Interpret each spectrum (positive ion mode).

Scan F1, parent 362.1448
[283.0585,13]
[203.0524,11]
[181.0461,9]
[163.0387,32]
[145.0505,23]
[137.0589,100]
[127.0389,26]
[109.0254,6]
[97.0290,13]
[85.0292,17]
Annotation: C15H24NO9+; most likely C15H20O9 as [M+NH4]+. No structure assigned. Confidence 0.88. It comes off at 68 s.
Peaks: 85.0292 C4H5O2+; 97.0290 C5H5O2+; 127.0389 C6H7O3+; 137.0589 C8H9O2+; 145.0505 C6H9O4+; 163.0387 C9H7O3+; 203.0524 C8H11O6+

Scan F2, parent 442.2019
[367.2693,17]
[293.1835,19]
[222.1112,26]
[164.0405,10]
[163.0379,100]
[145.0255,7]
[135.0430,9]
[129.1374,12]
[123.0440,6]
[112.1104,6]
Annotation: Fragments with one fitting formula: 129.1374 C7H17N2+, 112.1104 C7H14N+. It comes off at 125 s.

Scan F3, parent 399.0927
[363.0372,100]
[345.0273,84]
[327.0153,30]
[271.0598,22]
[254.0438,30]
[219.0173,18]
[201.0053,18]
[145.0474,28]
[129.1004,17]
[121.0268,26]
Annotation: Unassigned. It comes off at 146 s.

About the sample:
Organism or sample type: Solanum tuberosum
Mass spectrometer: maXis
Preparation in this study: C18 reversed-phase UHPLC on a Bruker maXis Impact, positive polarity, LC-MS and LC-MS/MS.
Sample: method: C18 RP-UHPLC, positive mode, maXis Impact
Title: Food potato 2018
Repository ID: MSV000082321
